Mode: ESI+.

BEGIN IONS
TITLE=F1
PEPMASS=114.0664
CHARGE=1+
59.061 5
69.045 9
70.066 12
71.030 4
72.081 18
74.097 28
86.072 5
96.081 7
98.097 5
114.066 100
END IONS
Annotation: Best ion formula, uncertain: C4H8N3O+. The call may need more than this one scan. RT 416 s.

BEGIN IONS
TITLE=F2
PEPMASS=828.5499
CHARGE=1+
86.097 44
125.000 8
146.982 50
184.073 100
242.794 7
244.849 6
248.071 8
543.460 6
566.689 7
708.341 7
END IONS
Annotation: Probably PC 40:9, C48H78NO8P, as [M+H]+. Estimated probability 0.81. RT 417 s.
Peaks:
  86.097 C5H12N+
  125.000 C2H6O4P+
  184.073 C5H15NO4P+
  248.071 C16H10NO2+

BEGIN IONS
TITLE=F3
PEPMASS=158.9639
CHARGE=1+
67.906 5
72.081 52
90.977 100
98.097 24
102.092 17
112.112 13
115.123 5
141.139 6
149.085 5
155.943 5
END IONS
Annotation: Reads as inorganic or metal-containing ion. This scan alone may not settle the call. Estimated probability 0.78. RT 418 s.

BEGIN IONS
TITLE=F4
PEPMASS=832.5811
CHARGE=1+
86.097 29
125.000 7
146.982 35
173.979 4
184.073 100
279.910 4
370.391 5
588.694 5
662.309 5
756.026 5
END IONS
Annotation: Best ion formula, uncertain: C46H84NNaO8P+. Class: Glycerophospholipids. Estimated probability 0.81. RT 422 s.
Peaks:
  86.097 C5H12N+
  146.982 C2H5NaO4P+

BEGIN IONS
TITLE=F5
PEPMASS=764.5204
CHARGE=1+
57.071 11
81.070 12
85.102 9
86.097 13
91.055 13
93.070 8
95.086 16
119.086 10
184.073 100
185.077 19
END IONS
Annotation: Best ion formula, uncertain: C43H75NO8P+. Class: Glycerophospholipids. Estimated probability 0.80. RT 423 s.
Peaks:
  57.071 C4H9+
  81.070 C6H9+
  85.102 C6H13+
  86.097 C5H12N+
  91.055 C7H7+
  93.070 C7H9+
  95.086 C7H11+
  119.086 C9H11+
  184.073 C5H15NO4P+

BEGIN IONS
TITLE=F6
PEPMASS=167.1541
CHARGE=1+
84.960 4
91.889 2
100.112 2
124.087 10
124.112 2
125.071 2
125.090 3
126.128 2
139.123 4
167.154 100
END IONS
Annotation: Best ion formula, uncertain: C10H19N2+. This scan alone may not settle the call. RT 424 s.

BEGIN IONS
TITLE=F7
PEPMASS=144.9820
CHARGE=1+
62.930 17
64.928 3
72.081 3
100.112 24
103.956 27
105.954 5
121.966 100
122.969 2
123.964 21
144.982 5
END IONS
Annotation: Reads as inorganic or metal-containing ion. Estimated probability 0.80. RT 426 s.

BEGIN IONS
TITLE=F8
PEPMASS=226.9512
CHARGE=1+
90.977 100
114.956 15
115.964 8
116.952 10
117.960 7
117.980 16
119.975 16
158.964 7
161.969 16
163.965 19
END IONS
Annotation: Reads as inorganic or metal-containing ion. Estimated probability 0.80. RT 427 s.

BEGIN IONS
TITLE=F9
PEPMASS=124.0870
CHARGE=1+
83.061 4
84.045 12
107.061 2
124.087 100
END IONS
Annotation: Ion formula C6H10N3+; adduct and structure open. RT 428 s.

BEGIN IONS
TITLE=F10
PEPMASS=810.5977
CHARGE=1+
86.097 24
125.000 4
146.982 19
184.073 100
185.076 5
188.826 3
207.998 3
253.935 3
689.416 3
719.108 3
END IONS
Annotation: A weak lead: PC 38:4, C46H84NO8P, [M+H]+. Another ion of the same compound would help confirm this. Estimated probability 0.51. RT 428 s.
Peaks:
  86.097 C5H12N+
  184.073 C5H15NO4P+

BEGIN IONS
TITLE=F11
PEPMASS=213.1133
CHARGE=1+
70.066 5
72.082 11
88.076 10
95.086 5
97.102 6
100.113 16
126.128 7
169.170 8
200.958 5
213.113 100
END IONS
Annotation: Best ion formula, uncertain: C12H13N4+. Another ion of the same compound would help confirm this. RT 428 s.

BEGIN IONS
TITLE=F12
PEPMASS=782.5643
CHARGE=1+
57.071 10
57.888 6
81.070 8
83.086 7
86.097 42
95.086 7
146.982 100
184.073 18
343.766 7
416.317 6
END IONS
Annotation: Best ion formula, uncertain: C42H82NNaO8P+. Estimated probability 0.51. RT 429 s.
Peaks:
  57.071 C4H9+
  81.070 C6H9+
  83.086 C6H11+
  86.097 C5H12N+
  95.086 C7H11+
  146.982 C2H5NaO4P+
  416.317 C26H42NO3+

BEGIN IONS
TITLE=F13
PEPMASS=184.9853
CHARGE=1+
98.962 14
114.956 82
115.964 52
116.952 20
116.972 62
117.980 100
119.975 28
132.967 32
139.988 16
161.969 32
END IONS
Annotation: Reads as inorganic or metal-containing ion. This scan alone may not settle the call. Estimated probability 0.78. RT 430 s.

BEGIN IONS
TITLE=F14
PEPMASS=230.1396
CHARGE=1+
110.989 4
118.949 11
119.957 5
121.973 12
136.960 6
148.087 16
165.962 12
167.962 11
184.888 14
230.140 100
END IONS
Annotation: Best ion formula, uncertain: C12H16N5+. This scan alone may not settle the call. RT 434 s.

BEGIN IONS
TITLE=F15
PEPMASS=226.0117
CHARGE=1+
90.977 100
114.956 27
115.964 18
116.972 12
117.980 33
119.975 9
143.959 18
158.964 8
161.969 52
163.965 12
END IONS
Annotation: Reads as inorganic or metal-containing ion. Estimated probability 0.80. RT 435 s.

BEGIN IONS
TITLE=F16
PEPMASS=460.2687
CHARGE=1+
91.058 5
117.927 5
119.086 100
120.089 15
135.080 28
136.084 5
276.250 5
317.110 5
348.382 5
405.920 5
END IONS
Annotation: Best ion formula, uncertain: C26H38NO6+. This scan alone may not settle the call. Estimated probability 0.70. RT 440 s.
Peaks:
  119.086 C9H11+
  135.080 C9H11O+

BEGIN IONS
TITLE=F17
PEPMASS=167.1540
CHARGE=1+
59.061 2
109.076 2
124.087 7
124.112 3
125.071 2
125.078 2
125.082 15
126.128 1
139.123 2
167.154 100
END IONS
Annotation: Best ion formula, uncertain: C10H19N2+. This scan alone may not settle the call. RT 445 s.

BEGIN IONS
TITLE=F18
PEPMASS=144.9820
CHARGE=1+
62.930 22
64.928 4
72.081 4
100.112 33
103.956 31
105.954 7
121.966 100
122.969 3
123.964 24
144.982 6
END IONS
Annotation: Reads as inorganic or metal-containing ion. Estimated probability 0.80. RT 447 s.

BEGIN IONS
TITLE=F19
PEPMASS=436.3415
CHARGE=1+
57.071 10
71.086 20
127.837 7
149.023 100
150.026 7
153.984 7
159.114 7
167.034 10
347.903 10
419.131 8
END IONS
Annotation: C26H46NO4+; most likely C26H42O4 as [M+NH4]+. No structure assigned. Class: Benzene and substituted derivatives. Estimated probability 0.90. RT 449 s.
Peaks:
  57.071 C4H9+
  71.086 C5H11+
  149.023 C8H5O3+
  167.034 C8H7O4+
Structure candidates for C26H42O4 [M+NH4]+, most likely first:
  Dinonyl phthalate, CCCCCCCCCOC(=O)c1ccccc1C(=O)OCCCCCCCCC, p=11%
  Octyl decyl phthalate, CCCCCCCCCCOC(=O)c1ccccc1C(=O)OCCCCCCCC, p=5%
  1-O-heptyl 2-O-undecyl benzene-1,2-dicarboxylate, CCCCCCCCCCCOC(=O)c1ccccc1C(=O)OCCCCCCC, p=4%
  bis(2-ethylheptyl) benzene-1,2-dicarboxylate, CCCCCC(CC)COC(=O)c1ccccc1C(=O)OCC(CC)CCCCC, p=3%
  something else, p=77%

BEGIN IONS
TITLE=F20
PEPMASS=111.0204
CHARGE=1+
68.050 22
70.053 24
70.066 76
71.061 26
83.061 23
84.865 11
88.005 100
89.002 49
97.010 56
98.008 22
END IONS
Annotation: No confident formula. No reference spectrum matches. RT 455 s.

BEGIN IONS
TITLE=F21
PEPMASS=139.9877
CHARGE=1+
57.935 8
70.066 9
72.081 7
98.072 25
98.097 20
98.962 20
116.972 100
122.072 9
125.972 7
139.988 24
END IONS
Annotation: Reads as inorganic or metal-containing ion. Estimated probability 0.80. RT 455 s.

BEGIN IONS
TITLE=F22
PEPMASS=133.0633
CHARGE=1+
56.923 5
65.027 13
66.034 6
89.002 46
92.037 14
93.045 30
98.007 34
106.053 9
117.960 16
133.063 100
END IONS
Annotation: Precursor loses HCN to 106.053. Low-mass fragments fit 93.045 C5H5N2+. No confident formula. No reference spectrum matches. RT 456 s.

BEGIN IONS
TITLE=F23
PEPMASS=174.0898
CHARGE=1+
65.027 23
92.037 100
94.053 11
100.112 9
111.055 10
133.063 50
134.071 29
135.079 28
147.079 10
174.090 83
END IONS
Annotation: Precursor loses HCN to 147.079. Low-mass fragments fit 134.071 C7H8N3+. No confident formula. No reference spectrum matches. RT 458 s.

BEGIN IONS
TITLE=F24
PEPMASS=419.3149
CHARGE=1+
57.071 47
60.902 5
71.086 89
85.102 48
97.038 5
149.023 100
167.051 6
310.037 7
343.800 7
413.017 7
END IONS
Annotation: Low-mass fragments fit 149.023 C8H5O3+, 85.102 C6H13+. Commonly read as 149.023 (phthalate), though other structures fit. No confident formula. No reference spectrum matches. RT 460 s.

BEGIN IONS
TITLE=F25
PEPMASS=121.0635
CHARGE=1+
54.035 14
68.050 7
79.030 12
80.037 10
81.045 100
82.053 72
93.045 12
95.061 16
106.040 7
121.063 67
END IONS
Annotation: Low-mass fragments fit 106.040 C5H4N3+, 93.045 C5H5N2+, 81.045 C4H5N2+, 79.030 C4H3N2+, 68.050 C4H6N+. No confident formula. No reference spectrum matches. RT 461 s.

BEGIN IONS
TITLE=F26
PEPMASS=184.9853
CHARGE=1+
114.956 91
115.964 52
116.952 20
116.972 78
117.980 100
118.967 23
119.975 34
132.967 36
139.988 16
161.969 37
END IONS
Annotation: Reads as inorganic or metal-containing ion. This scan alone may not settle the call. Estimated probability 0.78. RT 471 s.

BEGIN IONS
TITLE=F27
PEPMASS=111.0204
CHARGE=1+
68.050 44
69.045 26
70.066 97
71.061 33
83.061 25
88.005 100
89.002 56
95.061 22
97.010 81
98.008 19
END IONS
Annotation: No confident formula. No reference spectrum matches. RT 475 s.

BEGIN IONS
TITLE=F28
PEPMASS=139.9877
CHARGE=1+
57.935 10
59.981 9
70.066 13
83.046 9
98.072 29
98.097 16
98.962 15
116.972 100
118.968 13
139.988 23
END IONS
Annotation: Reads as inorganic or metal-containing ion. This scan alone may not settle the call. Estimated probability 0.78. RT 475 s.

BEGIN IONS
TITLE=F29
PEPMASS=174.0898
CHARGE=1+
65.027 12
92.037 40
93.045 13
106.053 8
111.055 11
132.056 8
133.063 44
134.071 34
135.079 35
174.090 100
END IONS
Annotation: Low-mass fragments fit 134.071 C7H8N3+, 132.056 C7H6N3+. No confident formula. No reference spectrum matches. RT 479 s.

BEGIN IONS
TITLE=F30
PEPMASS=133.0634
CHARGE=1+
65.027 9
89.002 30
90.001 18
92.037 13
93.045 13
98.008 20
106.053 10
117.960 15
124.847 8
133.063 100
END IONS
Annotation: Precursor loses HCN to 106.053. Low-mass fragments fit 93.045 C5H5N2+. No confident formula. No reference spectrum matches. RT 487 s.

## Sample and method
Study organism: Homo sapiens
Acquired on: Q Exactive
Study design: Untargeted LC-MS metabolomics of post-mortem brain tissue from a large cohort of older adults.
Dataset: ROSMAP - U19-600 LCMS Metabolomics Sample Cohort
Tags: brain
